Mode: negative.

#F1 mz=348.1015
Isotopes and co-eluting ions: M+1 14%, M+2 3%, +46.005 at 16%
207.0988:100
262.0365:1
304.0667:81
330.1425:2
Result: Ion formula probably C16H18N3O4S-. This scan alone may not settle the call. Some main peaks are unassigned, so the spectrum may be mixed. Eluted at 17.9 min. Energy setting: 35.

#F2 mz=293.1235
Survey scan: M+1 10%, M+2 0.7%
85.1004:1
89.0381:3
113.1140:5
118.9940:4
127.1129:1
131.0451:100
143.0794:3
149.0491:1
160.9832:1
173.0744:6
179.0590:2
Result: Composition C12H21O8-; not identified further. This scan alone may not settle the call. Some main peaks are unassigned, so the spectrum may be mixed. Eluted at 18.0 min. Energy setting: 35.

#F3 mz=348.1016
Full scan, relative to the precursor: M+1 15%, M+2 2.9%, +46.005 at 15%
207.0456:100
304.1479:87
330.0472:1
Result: Tentatively Ampicillin, CC1(C)SC2C(NC(=O)C(N)c3ccccc3)C(=O)N2C1C(=O)O or a related isomer (C16H19N3O4S, [M-H]-). This scan alone may not settle the call. Eluted at 18.0 min. Energy setting: 35.
Candidates for C16H19N3O4S [M-H]-, with the chance of each: Ampicillin, CC1(C)SC2C(NC(=O)C(N)c3ccccc3)C(=O)N2C1C(=O)O, p=54%; Penicillin T, CC1(C)SC2C(NC(=O)Cc3ccc(N)cc3)C(=O)N2C1C(=O)O, p=4%; something else, p=42%

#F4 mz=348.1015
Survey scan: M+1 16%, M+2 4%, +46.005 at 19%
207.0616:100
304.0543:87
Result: Tentatively Ampicillin, CC1(C)SC2C(NC(=O)C(N)c3ccccc3)C(=O)N2C1C(=O)O or a related isomer (C16H19N3O4S, [M-H]-). This scan alone may not settle the call. Eluted at 18.0 min. Energy setting: 35.
Fragment ions: 207.0616: C10H11N2OS-
Candidates for C16H19N3O4S [M-H]-, with the chance of each: Ampicillin, CC1(C)SC2C(NC(=O)C(N)c3ccccc3)C(=O)N2C1C(=O)O, p=54%; Penicillin T, CC1(C)SC2C(NC(=O)Cc3ccc(N)cc3)C(=O)N2C1C(=O)O, p=4%; something else, p=42%

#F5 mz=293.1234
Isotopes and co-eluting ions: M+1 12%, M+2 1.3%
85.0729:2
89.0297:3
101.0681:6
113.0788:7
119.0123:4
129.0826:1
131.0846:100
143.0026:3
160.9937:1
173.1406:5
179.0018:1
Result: Composition C12H21O8-; not identified further. This scan alone may not settle the call. Some main peaks are unassigned, so the spectrum may be mixed. Eluted at 18.0 min. Energy setting: 35.

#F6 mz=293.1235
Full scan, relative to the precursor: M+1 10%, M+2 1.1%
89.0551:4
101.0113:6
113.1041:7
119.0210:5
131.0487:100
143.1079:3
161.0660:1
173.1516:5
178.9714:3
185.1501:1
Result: Composition C12H21O8-; not identified further. This scan alone may not settle the call. Eluted at 18.0 min. Energy setting: 35.
Fragment ions: 131.0487: C9H7O-

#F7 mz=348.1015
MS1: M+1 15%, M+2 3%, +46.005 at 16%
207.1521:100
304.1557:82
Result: Ion formula probably C16H18N3O4S-. This scan alone may not settle the call. Some main peaks are unassigned, so the spectrum may be mixed. Eluted at 18.0 min. Energy setting: 35.

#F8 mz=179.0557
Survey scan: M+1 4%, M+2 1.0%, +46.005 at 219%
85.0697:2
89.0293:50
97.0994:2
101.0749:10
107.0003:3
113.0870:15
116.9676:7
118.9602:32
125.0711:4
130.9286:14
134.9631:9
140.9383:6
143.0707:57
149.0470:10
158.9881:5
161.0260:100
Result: Ion formula probably C6H11O6-. This ion alone may not settle the call. Some main peaks are unassigned, so the spectrum may be mixed. Eluted at 18.1 min. Energy setting: 35.

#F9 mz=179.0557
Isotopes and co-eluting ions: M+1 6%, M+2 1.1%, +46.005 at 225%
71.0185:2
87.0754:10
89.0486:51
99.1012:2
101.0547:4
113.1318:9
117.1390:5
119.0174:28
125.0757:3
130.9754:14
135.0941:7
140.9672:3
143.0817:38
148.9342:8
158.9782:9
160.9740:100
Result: Ion formula probably C6H11O6-. This ion alone may not settle the call. Some main peaks are unassigned, so the spectrum may be mixed. Eluted at 18.2 min. Energy setting: 35.

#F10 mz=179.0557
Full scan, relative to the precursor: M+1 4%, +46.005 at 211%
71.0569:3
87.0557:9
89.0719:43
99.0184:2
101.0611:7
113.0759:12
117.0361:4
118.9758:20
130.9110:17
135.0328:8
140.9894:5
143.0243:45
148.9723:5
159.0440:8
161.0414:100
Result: Ion formula probably C6H11O6-. This ion alone may not settle the call. Some main peaks are unassigned, so the spectrum may be mixed. Eluted at 18.2 min. Energy setting: 35.

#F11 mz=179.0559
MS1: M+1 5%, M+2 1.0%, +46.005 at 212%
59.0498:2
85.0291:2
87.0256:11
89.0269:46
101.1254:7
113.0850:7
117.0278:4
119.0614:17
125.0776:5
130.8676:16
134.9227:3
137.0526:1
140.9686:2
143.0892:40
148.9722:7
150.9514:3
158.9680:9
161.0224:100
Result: Ion formula probably C6H11O6-. This ion alone may not settle the call. Some main peaks are unassigned, so the spectrum may be mixed. Eluted at 18.3 min. Energy setting: 35.

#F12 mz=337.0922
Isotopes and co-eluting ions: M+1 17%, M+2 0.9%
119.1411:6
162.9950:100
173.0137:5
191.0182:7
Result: Composition C16H17O8-; not identified further. This scan alone may not settle the call. Some main peaks are unassigned, so the spectrum may be mixed. Eluted at 18.4 min. Energy setting: 35.

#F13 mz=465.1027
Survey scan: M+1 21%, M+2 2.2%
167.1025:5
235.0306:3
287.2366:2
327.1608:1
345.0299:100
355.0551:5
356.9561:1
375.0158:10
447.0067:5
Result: Ion formula probably C21H21O12-. This scan alone may not settle the call. Some main peaks are unassigned, so the spectrum may be mixed. Eluted at 18.4 min. Energy setting: 35.

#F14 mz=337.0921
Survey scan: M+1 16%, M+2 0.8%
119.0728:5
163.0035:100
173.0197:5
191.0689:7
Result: Tentatively O=C(C=Cc1ccc(O)cc1)OC1CC(O)(C(=O)O)CC(O)C1O or a related isomer (C16H18O8, [M-H]-). This scan alone may not settle the call. Eluted at 18.4 min. Energy setting: 35.
Fragment ions: 119.0728: C5H11O3-
Candidates for C16H18O8 [M-H]-, with the chance of each: O=C(C=Cc1ccc(O)cc1)OC1CC(O)(C(=O)O)CC(O)C1O, p=29%; something else, p=71%

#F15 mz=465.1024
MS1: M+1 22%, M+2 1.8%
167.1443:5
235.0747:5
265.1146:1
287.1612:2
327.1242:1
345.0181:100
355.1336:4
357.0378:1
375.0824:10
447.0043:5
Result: Ion formula probably C21H21O12-. This scan alone may not settle the call. Some main peaks are unassigned, so the spectrum may be mixed. Eluted at 18.4 min. Energy setting: 35.

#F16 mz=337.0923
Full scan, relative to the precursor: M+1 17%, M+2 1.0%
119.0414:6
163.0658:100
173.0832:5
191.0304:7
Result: Composition C16H17O8-; not identified further. This scan alone may not settle the call. Some main peaks are unassigned, so the spectrum may be mixed. Eluted at 18.4 min. Energy setting: 35.

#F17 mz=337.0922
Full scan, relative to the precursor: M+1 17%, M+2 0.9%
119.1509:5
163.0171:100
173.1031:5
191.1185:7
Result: Composition C16H17O8-; not identified further. This scan alone may not settle the call. Some main peaks are unassigned, so the spectrum may be mixed. Eluted at 18.4 min. Energy setting: 35.

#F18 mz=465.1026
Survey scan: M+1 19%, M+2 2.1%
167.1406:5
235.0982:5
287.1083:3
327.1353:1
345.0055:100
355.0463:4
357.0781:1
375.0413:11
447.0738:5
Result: Ion formula probably C21H21O12-. This scan alone may not settle the call. Some main peaks are unassigned, so the spectrum may be mixed. Eluted at 18.4 min. Energy setting: 35.

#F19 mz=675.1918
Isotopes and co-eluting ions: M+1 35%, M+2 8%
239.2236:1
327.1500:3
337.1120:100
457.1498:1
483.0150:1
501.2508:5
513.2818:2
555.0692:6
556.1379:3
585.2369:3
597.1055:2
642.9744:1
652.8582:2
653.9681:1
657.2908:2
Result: Tentatively O=C(C=Cc1ccc(O)cc1)OC1CC(O)(C(=O)O)CC(O)C1O or a related isomer (C16H18O8, [2M-H]-). This ion alone may not settle the call. Eluted at 18.5 min. Energy setting: 35.
Fragment ions: 337.1120: C13H21O10-

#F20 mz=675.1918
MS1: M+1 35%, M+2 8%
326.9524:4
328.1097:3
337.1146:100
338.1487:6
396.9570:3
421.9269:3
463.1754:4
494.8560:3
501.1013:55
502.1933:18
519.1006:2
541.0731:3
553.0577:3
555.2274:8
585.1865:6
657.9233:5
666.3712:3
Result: Tentatively O=C(C=Cc1ccc(O)cc1)OC1CC(O)(C(=O)O)CC(O)C1O or a related isomer (C16H18O8, [2M-H]-). This ion alone may not settle the call. Eluted at 18.5 min. Energy setting: 35.
Fragment ions: 501.1013: C24H21O12-; 463.1754: C27H27O7-; 337.1146: C13H21O10-

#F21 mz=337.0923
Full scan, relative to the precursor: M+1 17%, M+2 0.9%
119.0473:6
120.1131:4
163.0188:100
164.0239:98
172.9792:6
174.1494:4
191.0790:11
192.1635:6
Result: Composition C16H17O8-; not identified further. This scan alone may not settle the call. Eluted at 18.5 min. Energy setting: 35.

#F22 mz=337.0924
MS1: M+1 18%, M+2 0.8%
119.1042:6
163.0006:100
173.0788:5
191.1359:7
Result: Composition C16H17O8-; not identified further. This scan alone may not settle the call. Some main peaks are unassigned, so the spectrum may be mixed. Eluted at 18.5 min. Energy setting: 35.

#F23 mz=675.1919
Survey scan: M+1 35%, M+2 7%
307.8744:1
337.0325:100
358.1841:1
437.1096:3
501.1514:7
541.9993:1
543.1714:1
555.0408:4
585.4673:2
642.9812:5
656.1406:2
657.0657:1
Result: Tentatively O=C(C=Cc1ccc(O)cc1)OC1CC(O)(C(=O)O)CC(O)C1O or a related isomer (C16H18O8, [2M-H]-). This ion alone may not settle the call. Eluted at 18.5 min. Energy setting: 35.
Fragment ions: 501.1514: C29H25O8-

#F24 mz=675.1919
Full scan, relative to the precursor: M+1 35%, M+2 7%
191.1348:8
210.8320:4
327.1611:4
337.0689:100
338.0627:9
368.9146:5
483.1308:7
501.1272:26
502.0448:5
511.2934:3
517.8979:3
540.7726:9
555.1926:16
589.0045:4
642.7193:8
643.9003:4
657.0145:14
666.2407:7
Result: Tentatively O=C(C=Cc1ccc(O)cc1)OC1CC(O)(C(=O)O)CC(O)C1O or a related isomer (C16H18O8, [2M-H]-). This ion alone may not settle the call. Eluted at 18.5 min. Energy setting: 35.
Fragment ions: 555.1926: C29H31O11-; 501.1272: C21H25O14-; 327.1611: C20H23O4-

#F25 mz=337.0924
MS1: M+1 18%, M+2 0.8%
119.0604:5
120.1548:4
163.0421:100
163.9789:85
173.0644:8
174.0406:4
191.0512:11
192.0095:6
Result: Composition C16H17O8-; not identified further. This scan alone may not settle the call. Some main peaks are unassigned, so the spectrum may be mixed. Eluted at 18.5 min. Energy setting: 35.

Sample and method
Listed for the study as a whole: Jatropha curcas, blank sample
Acquired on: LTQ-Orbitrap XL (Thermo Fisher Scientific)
Sample metadata: tissue: fruit; organism: Jatropha curcas; isolate: KDRI2022_SE15_JC0002
Title: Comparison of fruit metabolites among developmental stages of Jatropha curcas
